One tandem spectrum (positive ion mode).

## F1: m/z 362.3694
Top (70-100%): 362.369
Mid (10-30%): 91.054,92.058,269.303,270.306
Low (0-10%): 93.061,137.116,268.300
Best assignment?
Best ion formula, uncertain: C25H46N+. The selected precursor is its M+2 isotope peak. tR 434 s.

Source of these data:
Species: Cucumis melo
MS platform: Q Exactive
Preparation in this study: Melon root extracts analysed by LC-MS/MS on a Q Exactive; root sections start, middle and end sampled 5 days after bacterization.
Material: root, start section
Time: 5 days
Study: bacterized roots
